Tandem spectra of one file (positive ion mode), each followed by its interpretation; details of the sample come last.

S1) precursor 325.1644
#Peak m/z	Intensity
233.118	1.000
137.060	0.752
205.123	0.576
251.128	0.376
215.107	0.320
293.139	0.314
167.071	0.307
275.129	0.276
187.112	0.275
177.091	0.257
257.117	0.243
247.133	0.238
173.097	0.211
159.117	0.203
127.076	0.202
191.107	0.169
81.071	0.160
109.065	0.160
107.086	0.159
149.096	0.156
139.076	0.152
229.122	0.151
Ion C17H25O6+, likely [M+H]+ of C17H24O6; structure open. It comes off at 284 s.
Assigned peaks: 81.071 = C6H9+ | 107.086 = C8H11+ | 109.065 = C7H9O+ | 127.076 = C7H11O2+ | 137.060 = C8H9O2+ | 139.076 = C8H11O2+ | 149.096 = C10H13O+ | 159.117 = C12H15+ | 167.071 = C9H11O3+ | 173.097 = C12H13O+ | 177.091 = C11H13O2+ | 187.112 = C13H15O+ | 191.107 = C12H15O2+ | 205.123 = C13H17O2+ | 215.107 = C14H15O2+ | 229.122 = C15H17O2+ | 233.118 = C14H17O3+ | 247.133 = C15H19O3+ | 251.128 = C14H19O4+ | 257.117 = C16H17O3+ | 275.129 = C16H19O4+ | 293.139 = C16H21O5+

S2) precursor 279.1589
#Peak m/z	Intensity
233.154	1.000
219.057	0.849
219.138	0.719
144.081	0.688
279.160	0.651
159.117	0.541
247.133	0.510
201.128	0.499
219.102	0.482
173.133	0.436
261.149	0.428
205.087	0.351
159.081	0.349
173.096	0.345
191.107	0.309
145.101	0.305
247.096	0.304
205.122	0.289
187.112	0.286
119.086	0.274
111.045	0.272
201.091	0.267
Ion C16H23O4+, likely [M+H]+ of C16H22O4; structure open. It comes off at 285 s.
Assigned peaks: 111.045 = C6H7O2+ | 119.086 = C9H11+ | 145.101 = C11H13+ | 159.081 = C11H11O+ | 159.117 = C12H15+ | 173.096 = C12H13O+ | 173.133 = C13H17+ | 187.112 = C13H15O+ | 191.107 = C12H15O2+ | 201.091 = C13H13O2+ | 201.128 = C14H17O+ | 205.087 = C12H13O3+ | 205.122 = C13H17O2+ | 219.102 = C13H15O3+ | 219.138 = C14H19O2+ | 233.154 = C15H21O2+ | 247.133 = C15H19O3+ | 261.149 = C16H21O3+ | 279.160 = C16H23O4+ precursor

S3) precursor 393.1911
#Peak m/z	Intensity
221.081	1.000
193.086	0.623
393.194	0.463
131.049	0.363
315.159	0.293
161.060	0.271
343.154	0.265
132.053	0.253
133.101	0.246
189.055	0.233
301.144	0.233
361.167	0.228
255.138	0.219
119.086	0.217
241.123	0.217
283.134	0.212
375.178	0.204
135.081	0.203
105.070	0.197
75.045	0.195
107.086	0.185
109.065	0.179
Best ion formula, uncertain: C21H29O7+. This scan alone may not settle the call. It comes off at 286 s.
Assigned peaks: 75.045 = C3H7O2+ | 105.070 = C8H9+ | 107.086 = C8H11+ | 109.065 = C7H9O+ | 119.086 = C9H11+ | 131.049 = C9H7O+ | 133.101 = C10H13+ | 135.081 = C9H11O+ | 161.060 = C10H9O2+ | 189.055 = C11H9O3+ | 193.086 = C11H13O3+ | 221.081 = C12H13O4+ | 241.123 = C16H17O2+ | 255.138 = C17H19O2+ | 283.134 = C18H19O3+ | 301.144 = C18H21O4+ | 315.159 = C19H23O4+ | 343.154 = C20H23O5+ | 361.167 = C20H25O6+ | 393.194 = C21H29O7+ precursor

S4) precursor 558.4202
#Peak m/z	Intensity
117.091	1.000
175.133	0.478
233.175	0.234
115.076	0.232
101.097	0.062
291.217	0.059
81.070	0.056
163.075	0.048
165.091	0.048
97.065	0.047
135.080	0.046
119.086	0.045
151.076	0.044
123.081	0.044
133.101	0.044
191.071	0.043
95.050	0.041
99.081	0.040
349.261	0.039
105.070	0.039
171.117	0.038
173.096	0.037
[M+NH4]+ of C27H56O10; best candidate, uncertain: PPG (9), CC(O)COC(C)COC(C)COC(C)COC(C)COC(C)COC(C)COC(C)COC(C)CO. Class: Organooxygen compounds. It comes off at 287 s.
Structure candidates for C27H56O10 [M+NH4]+, most likely first: PPG (9), CC(O)COC(C)COC(C)COC(C)COC(C)COC(C)COC(C)COC(C)COC(C)CO 53% | not listed 47%
Assigned peaks: 81.070 = C6H9+ | 95.050 = C6H7O+ | 97.065 = C6H9O+ | 99.081 = C6H11O+ | 101.097 = C6H13O+ | 115.076 = C6H11O2+ | 117.091 = C6H13O2+ | 119.086 = C9H11+ | 123.081 = C8H11O+ | 133.101 = C10H13+ | 135.080 = C9H11O+ | 151.076 = C9H11O2+ | 163.075 = C10H11O2+ | 165.091 = C10H13O2+ | 175.133 = C9H19O3+ | 191.071 = C11H11O3+ | 233.175 = C12H25O4+ | 291.217 = C15H31O5+

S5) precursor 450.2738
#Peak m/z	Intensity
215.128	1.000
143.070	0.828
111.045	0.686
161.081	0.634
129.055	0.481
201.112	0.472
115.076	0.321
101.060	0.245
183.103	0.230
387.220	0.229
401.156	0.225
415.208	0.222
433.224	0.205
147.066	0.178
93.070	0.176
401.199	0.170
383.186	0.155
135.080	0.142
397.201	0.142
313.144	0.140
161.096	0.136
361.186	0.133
Low-mass fragments fit 101.060 C5H9O2+, 93.070 C7H9+. Formula: undetermined. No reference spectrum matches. It comes off at 290 s.

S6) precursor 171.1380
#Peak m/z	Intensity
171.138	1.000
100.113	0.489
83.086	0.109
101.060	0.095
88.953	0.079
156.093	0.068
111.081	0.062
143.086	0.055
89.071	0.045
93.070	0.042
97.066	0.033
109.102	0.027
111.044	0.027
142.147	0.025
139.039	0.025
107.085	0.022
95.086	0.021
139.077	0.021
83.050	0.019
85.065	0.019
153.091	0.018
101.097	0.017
Ion C10H19O2+, likely [M+H]+ of C10H18O2; structure open. It comes off at 291 s.

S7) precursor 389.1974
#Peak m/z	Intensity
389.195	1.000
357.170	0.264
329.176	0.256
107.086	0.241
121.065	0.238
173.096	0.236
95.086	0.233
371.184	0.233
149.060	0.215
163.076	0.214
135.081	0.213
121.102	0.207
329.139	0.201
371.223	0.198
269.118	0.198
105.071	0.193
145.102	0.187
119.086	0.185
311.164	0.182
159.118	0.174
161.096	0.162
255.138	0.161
Best ion formula, uncertain: C22H29O6+. It comes off at 293 s.
Assigned peaks: 95.086 = C7H11+ | 105.071 = C8H9+ | 107.086 = C8H11+ | 119.086 = C9H11+ | 121.065 = C8H9O+ | 121.102 = C9H13+ | 135.081 = C9H11O+ | 145.102 = C11H13+ | 149.060 = C9H9O2+ | 159.118 = C12H15+ | 161.096 = C11H13O+ | 163.076 = C10H11O2+ | 173.096 = C12H13O+ | 255.138 = C17H19O2+ | 269.118 = C17H17O3+ | 311.164 = C20H23O3+ | 329.139 = C19H21O5+ | 329.176 = C20H25O4+ | 357.170 = C21H25O5+ | 389.195 = C22H29O6+ precursor

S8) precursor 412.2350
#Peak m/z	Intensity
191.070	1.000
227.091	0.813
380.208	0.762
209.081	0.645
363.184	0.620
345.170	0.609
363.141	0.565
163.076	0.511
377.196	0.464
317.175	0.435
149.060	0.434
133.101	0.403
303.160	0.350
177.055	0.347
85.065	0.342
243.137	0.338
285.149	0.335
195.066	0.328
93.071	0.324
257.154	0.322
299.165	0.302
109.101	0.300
Best ion formula, uncertain: C21H34NO7+. This scan alone may not settle the call. It comes off at 293 s.
Assigned peaks: 85.065 = C5H9O+ | 93.071 = C7H9+ | 109.101 = C8H13+ | 133.101 = C10H13+ | 149.060 = C9H9O2+ | 163.076 = C10H11O2+ | 177.055 = C10H9O3+ | 191.070 = C11H11O3+ | 195.066 = C10H11O4+ | 209.081 = C11H13O4+ | 285.149 = C18H21O3+ | 299.165 = C19H23O3+ | 303.160 = C18H23O4+ | 317.175 = C19H25O4+ | 345.170 = C20H25O5+ | 377.196 = C21H29O6+ | 380.208 = C20H30NO6+

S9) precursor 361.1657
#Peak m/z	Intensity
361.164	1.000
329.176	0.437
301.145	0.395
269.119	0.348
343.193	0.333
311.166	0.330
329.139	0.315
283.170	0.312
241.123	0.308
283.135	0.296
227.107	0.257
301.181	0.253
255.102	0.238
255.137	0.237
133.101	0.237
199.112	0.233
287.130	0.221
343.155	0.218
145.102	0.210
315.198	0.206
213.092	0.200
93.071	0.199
Ion C20H25O6+, likely [M+H]+ of C20H24O6; structure open. It comes off at 294 s.
Assigned peaks: 93.071 = C7H9+ | 133.101 = C10H13+ | 145.102 = C11H13+ | 199.112 = C14H15O+ | 213.092 = C14H13O2+ | 227.107 = C15H15O2+ | 241.123 = C16H17O2+ | 255.102 = C16H15O3+ | 269.119 = C17H17O3+ | 283.135 = C18H19O3+ | 283.170 = C19H23O2+ | 287.130 = C17H19O4+ | 301.145 = C18H21O4+ | 329.139 = C19H21O5+ | 343.155 = C20H23O5+ | 361.164 = C20H25O6+ precursor

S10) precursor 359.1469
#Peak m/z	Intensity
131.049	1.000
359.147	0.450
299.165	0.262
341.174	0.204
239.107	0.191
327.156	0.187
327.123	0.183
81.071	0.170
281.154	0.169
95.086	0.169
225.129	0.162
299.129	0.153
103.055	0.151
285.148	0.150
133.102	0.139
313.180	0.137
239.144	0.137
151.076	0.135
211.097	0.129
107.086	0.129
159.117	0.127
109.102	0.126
Best ion formula, uncertain: C18H24NaO6+. It comes off at 296 s.
Assigned peaks: 81.071 = C6H9+ | 95.086 = C7H11+ | 103.055 = C8H7+ | 107.086 = C8H11+ | 109.102 = C8H13+ | 131.049 = C9H7O+ | 133.102 = C10H13+ | 151.076 = C9H11O2+ | 159.117 = C12H15+ | 211.097 = C11H15O4+ | 225.129 = C16H17O+ | 239.107 = C16H15O2+ | 239.144 = C17H19O+ | 281.154 = C17H22NaO2+ | 285.148 = C16H22NaO3+ | 299.129 = C18H19O4+ | 327.123 = C17H20NaO5+ | 359.147 = C18H24NaO6+ precursor

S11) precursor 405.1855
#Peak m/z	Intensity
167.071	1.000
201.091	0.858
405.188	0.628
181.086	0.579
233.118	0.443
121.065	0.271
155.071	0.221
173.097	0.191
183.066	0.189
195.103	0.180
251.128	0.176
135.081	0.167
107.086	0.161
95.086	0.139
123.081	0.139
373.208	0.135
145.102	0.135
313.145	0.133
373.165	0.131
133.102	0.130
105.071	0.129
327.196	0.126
Low-mass fragments fit 145.102 C11H13+, 133.102 C10H13+, 107.086 C8H11+, 105.071 C8H9+, 95.086 C7H11+. Formula candidates: C21H29N2O4S+ 0.15; C17H29N2O9+ 0.08. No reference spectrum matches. It comes off at 297 s.

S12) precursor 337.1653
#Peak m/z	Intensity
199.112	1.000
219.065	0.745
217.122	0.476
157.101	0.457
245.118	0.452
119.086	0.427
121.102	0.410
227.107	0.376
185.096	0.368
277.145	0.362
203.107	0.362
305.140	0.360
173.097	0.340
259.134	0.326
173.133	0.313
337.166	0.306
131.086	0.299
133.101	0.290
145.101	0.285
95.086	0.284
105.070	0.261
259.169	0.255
Ion C18H25O6+, likely [M+H]+ of C18H24O6; structure open. It comes off at 301 s.
Assigned peaks: 95.086 = C7H11+ | 105.070 = C8H9+ | 119.086 = C9H11+ | 121.102 = C9H13+ | 131.086 = C10H11+ | 133.101 = C10H13+ | 145.101 = C11H13+ | 157.101 = C12H13+ | 173.097 = C12H13O+ | 173.133 = C13H17+ | 185.096 = C13H13O+ | 199.112 = C14H15O+ | 203.107 = C13H15O2+ | 217.122 = C14H17O2+ | 219.065 = C12H11O4+ | 227.107 = C15H15O2+ | 245.118 = C15H17O3+ | 259.134 = C16H19O3+ | 259.169 = C17H23O2+ | 277.145 = C16H21O4+ | 305.140 = C17H21O5+ | 337.166 = C18H25O6+ precursor

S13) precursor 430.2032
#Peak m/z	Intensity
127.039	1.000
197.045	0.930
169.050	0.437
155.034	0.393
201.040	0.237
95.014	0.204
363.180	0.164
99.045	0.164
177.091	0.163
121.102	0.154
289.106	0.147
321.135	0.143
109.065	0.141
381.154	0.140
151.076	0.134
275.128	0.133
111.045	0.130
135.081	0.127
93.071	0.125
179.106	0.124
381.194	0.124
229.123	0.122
Low-mass fragments fit 121.102 C9H13+, 111.045 C6H7O2+, 99.045 C5H7O2+, 95.014 C5H3O2+, 93.071 C7H9+. Formula: undetermined. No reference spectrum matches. It comes off at 302 s.

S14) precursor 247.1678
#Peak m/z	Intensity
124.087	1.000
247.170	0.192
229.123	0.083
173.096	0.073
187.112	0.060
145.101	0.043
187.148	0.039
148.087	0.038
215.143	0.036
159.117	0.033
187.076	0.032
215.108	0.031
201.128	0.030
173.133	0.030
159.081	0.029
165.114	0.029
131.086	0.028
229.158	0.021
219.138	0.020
Best ion formula, uncertain: C16H23O2+. This scan alone may not settle the call. It comes off at 303 s.

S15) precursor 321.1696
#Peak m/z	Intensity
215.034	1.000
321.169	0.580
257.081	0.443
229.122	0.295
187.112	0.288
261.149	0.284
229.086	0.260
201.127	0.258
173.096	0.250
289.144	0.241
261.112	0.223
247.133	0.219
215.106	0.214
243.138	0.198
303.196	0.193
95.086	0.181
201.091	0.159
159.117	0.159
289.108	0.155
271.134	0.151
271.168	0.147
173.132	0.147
Ion C18H25O5+, likely [M+H]+ of C18H24O5; structure open. This scan alone may not settle the call. It comes off at 304 s.
Assigned peaks: 95.086 = C7H11+ | 159.117 = C12H15+ | 173.096 = C12H13O+ | 173.132 = C13H17+ | 187.112 = C13H15O+ | 201.091 = C13H13O2+ | 201.127 = C14H17O+ | 215.106 = C14H15O2+ | 229.122 = C15H17O2+ | 243.138 = C16H19O2+ | 247.133 = C15H19O3+ | 261.112 = C15H17O4+ | 261.149 = C16H21O3+ | 271.134 = C17H19O3+ | 289.144 = C17H21O4+ | 321.169 = C18H25O5+ precursor

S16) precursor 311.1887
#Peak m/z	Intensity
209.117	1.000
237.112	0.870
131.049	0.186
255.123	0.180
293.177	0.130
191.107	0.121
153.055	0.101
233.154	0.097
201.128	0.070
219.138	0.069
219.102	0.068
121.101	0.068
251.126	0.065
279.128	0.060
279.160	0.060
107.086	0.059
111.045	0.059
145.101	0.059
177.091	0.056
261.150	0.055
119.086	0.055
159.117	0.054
Low-mass fragments fit 159.117 C12H15+, 145.101 C11H13+, 121.101 C9H13+, 119.086 C9H11+, 107.086 C8H11+. Formula: undetermined. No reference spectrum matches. It comes off at 304 s.

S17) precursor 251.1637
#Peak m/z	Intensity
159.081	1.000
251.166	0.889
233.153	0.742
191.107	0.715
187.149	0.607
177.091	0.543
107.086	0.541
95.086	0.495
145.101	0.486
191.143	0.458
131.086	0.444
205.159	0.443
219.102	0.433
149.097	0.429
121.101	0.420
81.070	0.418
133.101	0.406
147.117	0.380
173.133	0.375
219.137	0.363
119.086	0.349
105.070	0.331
Ion C15H23O3+, likely [M+H]+ of C15H22O3; structure open. It comes off at 304 s.
Assigned peaks: 81.070 = C6H9+ | 95.086 = C7H11+ | 105.070 = C8H9+ | 107.086 = C8H11+ | 119.086 = C9H11+ | 121.101 = C9H13+ | 131.086 = C10H11+ | 133.101 = C10H13+ | 145.101 = C11H13+ | 147.117 = C11H15+ | 149.097 = C10H13O+ | 173.133 = C13H17+ | 177.091 = C11H13O2+ | 187.149 = C14H19+ | 191.107 = C12H15O2+ | 191.143 = C13H19O+ | 205.159 = C14H21O+ | 233.153 = C15H21O2+ | 251.166 = C15H23O3+ precursor

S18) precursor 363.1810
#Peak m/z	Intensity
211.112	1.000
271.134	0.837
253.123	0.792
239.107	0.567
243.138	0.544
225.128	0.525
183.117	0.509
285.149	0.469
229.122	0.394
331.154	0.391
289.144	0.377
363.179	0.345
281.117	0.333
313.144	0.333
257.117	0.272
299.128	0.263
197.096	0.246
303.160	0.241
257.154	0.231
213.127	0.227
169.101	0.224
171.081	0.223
Ion C20H27O6+, likely [M+H]+ of C20H26O6; structure open. It comes off at 307 s.
Assigned peaks: 169.101 = C13H13+ | 171.081 = C12H11O+ | 183.117 = C14H15+ | 197.096 = C14H13O+ | 211.112 = C15H15O+ | 213.127 = C15H17O+ | 225.128 = C16H17O+ | 229.122 = C15H17O2+ | 243.138 = C16H19O2+ | 253.123 = C17H17O2+ | 257.117 = C16H17O3+ | 257.154 = C17H21O2+ | 271.134 = C17H19O3+ | 285.149 = C18H21O3+ | 289.144 = C17H21O4+ | 299.128 = C18H19O4+ | 303.160 = C18H23O4+ | 313.144 = C19H21O4+ | 331.154 = C19H23O5+ | 363.179 = C20H27O6+ precursor

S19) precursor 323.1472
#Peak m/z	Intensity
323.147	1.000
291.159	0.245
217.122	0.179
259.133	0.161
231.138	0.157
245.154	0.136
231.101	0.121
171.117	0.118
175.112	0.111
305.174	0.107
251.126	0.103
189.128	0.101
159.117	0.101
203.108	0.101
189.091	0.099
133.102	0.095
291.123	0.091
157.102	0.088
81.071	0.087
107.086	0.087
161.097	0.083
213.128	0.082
Best ion formula, uncertain: C15H24NaO6+. This scan alone may not settle the call. It comes off at 309 s.
Assigned peaks: 81.071 = C6H9+ | 107.086 = C8H11+ | 133.102 = C10H13+ | 157.102 = C12H13+ | 159.117 = C12H15+ | 161.097 = C11H13O+ | 171.117 = C13H15+ | 175.112 = C12H15O+ | 189.091 = C12H13O2+ | 189.128 = C13H17O+ | 203.108 = C13H15O2+ | 217.122 = C14H17O2+ | 231.101 = C12H16NaO3+ | 251.126 = C12H20NaO4+ | 259.133 = C14H20NaO3+ | 291.123 = C14H20NaO5+ | 323.147 = C15H24NaO6+ precursor

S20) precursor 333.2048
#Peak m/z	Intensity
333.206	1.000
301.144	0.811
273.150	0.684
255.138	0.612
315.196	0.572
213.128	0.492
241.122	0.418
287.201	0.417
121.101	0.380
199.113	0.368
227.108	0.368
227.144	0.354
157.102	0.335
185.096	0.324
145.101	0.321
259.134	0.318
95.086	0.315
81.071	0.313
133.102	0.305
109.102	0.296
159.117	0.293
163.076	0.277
Composition C20H29O4+; not identified further. It comes off at 311 s.
Assigned peaks: 81.071 = C6H9+ | 95.086 = C7H11+ | 109.102 = C8H13+ | 121.101 = C9H13+ | 133.102 = C10H13+ | 145.101 = C11H13+ | 157.102 = C12H13+ | 159.117 = C12H15+ | 163.076 = C10H11O2+ | 185.096 = C13H13O+ | 199.113 = C14H15O+ | 213.128 = C15H17O+ | 227.144 = C16H19O+ | 255.138 = C17H19O2+ | 259.134 = C16H19O3+ | 273.150 = C17H21O3+ | 287.201 = C19H27O2+ | 315.196 = C20H27O3+ | 333.206 = C20H29O4+ precursor

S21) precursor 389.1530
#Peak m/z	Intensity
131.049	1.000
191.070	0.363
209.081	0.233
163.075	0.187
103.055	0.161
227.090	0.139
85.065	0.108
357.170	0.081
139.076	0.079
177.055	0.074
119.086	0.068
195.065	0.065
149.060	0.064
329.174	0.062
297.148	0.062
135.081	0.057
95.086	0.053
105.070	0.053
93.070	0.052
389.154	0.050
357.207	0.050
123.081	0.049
Low-mass fragments fit 119.086 C9H11+, 105.070 C8H9+, 103.055 C8H7+, 95.086 C7H11+, 93.070 C7H9+, 85.065 C5H9O+. Formula: undetermined. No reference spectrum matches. It comes off at 311 s.

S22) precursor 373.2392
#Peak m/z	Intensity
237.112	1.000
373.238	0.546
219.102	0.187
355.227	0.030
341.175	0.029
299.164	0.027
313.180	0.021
Best ion formula, uncertain: C23H33O4+. It comes off at 314 s.
Assigned peaks: 219.102 = C13H15O3+ | 237.112 = C13H17O4+ | 373.238 = C23H33O4+ precursor

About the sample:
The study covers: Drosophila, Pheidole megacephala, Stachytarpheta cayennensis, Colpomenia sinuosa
Mass spectrometer: Q Exactive
Latitude and longitude as deposited: 21.62 N, 158.02 W
Extract: methanol (100%)
Method: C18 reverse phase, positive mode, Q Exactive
Material: seawater dissolved organic matter
Title: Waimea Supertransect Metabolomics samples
